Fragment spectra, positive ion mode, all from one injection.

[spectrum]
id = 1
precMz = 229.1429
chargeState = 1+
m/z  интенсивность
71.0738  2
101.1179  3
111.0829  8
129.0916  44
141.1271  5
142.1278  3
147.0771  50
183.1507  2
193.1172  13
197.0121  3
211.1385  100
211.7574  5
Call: Best ion formula, uncertain: C12H21O4+. Much of the strong signal is not assigned to this ion. Eluted at 7.8 min.

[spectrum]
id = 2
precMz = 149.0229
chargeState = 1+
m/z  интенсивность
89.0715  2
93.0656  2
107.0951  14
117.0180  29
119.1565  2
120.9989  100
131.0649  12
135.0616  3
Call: Best ion formula, uncertain: C8H5O3+. A better scan would help confirm this. Much of the strong signal is not assigned to this ion. Eluted at 7.8 min.

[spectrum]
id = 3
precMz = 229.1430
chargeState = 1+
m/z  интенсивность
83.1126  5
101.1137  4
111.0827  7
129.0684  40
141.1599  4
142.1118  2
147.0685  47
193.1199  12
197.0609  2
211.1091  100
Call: Best ion formula, uncertain: C12H21O4+. A better scan would help confirm this. Much of the strong signal is not assigned to this ion. Eluted at 7.8 min.

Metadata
Species: Homo sapiens
Acquired on: LTQ Orbitrap Velos (Thermo Scientific)
Material: maternal plasma
Data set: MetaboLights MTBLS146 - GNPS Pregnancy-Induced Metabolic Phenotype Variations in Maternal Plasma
Tags: Homo sapiens
